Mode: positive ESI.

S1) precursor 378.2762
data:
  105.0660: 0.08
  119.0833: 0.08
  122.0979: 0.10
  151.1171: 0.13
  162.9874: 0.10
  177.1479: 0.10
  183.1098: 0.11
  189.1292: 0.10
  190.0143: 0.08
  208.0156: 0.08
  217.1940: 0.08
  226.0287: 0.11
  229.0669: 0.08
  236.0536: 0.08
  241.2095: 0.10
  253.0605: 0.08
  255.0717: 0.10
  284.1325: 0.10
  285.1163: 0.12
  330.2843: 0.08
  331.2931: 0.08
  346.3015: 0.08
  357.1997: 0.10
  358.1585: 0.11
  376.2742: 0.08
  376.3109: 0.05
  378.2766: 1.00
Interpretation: Composition C24H37NNaO+; not identified further. This ion alone may not settle the call. It comes off at 8.1 min.

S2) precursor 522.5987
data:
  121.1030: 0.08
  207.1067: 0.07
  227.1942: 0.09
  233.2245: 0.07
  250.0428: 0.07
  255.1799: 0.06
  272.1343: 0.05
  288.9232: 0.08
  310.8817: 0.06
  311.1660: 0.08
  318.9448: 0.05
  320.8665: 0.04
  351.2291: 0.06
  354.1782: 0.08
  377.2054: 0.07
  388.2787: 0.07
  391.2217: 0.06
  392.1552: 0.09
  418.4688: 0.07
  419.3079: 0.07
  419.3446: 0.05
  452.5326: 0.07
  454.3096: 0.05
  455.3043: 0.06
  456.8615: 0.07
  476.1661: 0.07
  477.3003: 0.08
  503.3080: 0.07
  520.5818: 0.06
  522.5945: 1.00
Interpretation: Ion formula probably C36H76N+. This scan alone may not settle the call. It comes off at 8.8 min.

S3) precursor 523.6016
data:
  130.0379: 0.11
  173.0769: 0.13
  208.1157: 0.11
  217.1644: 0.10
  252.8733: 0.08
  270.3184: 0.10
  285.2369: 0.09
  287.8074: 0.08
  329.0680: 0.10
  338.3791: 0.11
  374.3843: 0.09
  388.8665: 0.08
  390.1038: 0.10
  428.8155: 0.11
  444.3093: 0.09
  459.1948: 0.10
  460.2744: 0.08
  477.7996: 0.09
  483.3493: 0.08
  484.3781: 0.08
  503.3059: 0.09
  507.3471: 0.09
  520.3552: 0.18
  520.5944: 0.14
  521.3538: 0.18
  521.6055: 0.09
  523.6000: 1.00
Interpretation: Ion formula probably C36H76N+. What was isolated is the M+1 isotope of that ion. It comes off at 9.2 min.

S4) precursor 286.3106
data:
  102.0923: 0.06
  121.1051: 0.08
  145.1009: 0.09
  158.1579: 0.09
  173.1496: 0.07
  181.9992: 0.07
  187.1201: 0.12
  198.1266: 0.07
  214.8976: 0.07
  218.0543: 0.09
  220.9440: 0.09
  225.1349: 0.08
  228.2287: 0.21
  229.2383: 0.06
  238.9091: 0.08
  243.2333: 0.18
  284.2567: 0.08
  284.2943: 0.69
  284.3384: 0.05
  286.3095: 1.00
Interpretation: Ion formula probably C18H40NO+. This scan alone may not settle the call. It comes off at 8.2 min.

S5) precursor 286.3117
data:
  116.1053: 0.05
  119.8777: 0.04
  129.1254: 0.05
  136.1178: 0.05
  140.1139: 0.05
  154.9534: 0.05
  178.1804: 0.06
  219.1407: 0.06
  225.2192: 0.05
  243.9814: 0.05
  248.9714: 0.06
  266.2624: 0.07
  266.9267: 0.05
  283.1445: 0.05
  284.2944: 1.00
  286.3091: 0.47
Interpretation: Ion formula probably C18H40NO+. This scan alone may not settle the call. It comes off at 8.9 min.

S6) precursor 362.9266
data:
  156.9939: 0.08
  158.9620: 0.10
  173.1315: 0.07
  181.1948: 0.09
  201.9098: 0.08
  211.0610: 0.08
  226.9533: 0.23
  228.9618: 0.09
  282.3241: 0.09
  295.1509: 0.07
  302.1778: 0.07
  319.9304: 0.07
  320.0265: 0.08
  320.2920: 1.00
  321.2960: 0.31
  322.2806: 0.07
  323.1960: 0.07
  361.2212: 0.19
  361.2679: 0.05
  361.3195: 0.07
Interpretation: Likely inorganic or metal-containing ion. This scan alone may not settle the call. Confidence 0.74. It comes off at 8.7 min.

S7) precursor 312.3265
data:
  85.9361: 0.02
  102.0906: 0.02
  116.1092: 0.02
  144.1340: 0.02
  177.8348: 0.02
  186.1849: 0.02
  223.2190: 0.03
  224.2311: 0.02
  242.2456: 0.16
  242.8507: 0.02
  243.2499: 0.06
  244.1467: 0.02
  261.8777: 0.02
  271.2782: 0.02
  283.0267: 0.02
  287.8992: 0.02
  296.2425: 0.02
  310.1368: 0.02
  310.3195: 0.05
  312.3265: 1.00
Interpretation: Ion C20H42NO+, likely [M+H]+ of C20H41NO; structure open. It comes off at 9.0 min.

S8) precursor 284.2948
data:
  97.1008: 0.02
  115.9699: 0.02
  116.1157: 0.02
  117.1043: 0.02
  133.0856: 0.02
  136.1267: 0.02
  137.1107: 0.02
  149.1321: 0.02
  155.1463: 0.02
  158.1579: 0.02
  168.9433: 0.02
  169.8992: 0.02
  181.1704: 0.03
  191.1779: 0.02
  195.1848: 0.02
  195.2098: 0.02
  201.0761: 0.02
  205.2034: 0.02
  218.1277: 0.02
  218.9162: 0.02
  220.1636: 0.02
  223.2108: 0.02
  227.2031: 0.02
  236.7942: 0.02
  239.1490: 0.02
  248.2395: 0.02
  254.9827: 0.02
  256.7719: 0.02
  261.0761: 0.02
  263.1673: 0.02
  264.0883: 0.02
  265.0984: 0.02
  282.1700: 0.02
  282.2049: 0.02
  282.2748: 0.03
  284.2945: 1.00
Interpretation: Ion formula probably C18H38NO+. It comes off at 9.1 min.

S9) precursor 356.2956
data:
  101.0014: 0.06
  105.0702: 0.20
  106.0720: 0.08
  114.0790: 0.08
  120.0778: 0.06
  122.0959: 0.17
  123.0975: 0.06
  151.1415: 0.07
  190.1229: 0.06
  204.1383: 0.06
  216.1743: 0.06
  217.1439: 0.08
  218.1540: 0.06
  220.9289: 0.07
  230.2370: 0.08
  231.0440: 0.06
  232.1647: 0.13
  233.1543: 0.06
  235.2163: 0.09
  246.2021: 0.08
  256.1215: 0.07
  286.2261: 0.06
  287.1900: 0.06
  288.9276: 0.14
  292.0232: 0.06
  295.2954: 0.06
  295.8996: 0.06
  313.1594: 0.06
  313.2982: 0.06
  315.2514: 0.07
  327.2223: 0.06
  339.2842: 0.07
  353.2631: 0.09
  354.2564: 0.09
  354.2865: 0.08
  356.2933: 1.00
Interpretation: Composition C24H38NO+; not identified further. This scan alone may not settle the call. It comes off at 8.1 min.

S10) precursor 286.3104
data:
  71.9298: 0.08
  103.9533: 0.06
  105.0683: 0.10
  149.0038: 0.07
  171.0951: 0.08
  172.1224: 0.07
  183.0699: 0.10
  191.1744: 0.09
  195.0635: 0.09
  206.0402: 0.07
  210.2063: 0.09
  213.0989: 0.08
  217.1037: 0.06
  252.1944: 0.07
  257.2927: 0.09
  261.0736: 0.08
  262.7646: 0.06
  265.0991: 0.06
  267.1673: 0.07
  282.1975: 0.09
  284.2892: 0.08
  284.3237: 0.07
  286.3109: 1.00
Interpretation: Ion formula probably C18H40NO+. This scan alone may not settle the call. It comes off at 7.5 min.

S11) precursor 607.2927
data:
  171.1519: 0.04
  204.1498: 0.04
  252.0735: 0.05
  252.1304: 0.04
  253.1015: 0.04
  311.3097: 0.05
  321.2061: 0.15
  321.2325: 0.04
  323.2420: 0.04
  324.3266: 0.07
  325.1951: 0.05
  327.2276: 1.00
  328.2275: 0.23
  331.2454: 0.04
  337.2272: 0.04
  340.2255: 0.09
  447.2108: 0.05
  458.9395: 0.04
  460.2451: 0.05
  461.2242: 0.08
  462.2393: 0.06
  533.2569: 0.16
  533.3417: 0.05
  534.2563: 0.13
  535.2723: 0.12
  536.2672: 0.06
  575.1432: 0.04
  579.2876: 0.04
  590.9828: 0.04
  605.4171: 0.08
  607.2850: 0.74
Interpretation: Ion formula probably C36H39N4O5+. This ion alone may not settle the call. It comes off at 8.9 min.

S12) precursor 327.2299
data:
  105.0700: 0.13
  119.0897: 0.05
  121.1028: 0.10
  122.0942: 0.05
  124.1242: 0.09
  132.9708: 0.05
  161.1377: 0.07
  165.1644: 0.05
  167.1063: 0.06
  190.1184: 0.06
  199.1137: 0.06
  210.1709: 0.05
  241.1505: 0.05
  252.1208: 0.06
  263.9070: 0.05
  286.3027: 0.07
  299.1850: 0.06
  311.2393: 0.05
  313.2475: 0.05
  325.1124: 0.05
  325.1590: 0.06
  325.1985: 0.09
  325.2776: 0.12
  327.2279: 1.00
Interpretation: Composition C20H32NaO2+; not identified further. This ion alone may not settle the call. It comes off at 8.1 min.

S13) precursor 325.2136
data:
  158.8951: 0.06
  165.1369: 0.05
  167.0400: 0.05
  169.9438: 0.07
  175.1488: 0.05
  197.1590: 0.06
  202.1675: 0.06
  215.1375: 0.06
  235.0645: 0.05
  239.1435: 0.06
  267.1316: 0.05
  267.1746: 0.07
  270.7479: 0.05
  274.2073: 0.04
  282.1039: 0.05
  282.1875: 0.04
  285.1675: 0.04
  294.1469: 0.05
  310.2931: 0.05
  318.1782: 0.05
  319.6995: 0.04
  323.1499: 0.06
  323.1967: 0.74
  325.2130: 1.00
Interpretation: Composition C20H30NaO2+; not identified further. This ion alone may not settle the call. It comes off at 7.5 min.

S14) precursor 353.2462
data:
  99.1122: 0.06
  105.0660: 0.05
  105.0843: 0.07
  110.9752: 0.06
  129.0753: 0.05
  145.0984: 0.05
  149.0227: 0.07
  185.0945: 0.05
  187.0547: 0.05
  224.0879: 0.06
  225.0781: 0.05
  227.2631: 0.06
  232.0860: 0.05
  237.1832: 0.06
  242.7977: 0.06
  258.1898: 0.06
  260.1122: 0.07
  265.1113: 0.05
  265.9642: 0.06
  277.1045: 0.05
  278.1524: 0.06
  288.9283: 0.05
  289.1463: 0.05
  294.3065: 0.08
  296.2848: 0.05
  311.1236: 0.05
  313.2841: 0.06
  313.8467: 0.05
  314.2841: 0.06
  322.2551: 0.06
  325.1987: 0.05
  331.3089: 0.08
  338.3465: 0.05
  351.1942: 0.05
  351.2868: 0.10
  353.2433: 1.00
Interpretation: Ion formula probably C22H34NaO2+. This ion alone may not settle the call. It comes off at 8.3 min.

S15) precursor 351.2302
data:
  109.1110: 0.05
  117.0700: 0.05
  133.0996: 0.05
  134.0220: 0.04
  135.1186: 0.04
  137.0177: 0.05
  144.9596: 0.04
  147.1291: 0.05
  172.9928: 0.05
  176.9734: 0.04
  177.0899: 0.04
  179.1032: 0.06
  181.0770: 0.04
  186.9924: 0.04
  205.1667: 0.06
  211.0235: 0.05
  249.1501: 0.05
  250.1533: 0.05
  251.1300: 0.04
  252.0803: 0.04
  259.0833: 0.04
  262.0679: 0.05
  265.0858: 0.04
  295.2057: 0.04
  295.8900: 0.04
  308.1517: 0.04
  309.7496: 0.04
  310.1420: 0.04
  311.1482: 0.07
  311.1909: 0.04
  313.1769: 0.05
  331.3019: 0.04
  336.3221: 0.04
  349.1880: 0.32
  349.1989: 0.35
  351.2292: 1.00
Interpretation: Composition C22H32NaO2+; not identified further. This ion alone may not settle the call. It comes off at 7.9 min.

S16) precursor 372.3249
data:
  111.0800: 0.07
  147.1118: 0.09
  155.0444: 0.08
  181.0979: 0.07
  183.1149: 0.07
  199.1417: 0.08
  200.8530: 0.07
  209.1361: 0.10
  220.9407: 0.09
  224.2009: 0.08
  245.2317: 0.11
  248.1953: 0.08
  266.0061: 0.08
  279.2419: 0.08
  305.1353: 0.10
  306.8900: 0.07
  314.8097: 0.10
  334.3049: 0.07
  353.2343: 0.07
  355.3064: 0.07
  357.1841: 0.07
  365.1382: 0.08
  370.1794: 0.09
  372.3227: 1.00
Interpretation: Ion formula probably C25H42NO+. This scan alone may not settle the call. It comes off at 9.1 min.

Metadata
Organism: Cyanobacteria
Mass spectrometer: maXis
Preparation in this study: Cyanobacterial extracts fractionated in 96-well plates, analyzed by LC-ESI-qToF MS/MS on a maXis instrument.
Method: LC-ESI-qToF MS/MS, maXis
Dataset: Cyanobacteria
MassIVE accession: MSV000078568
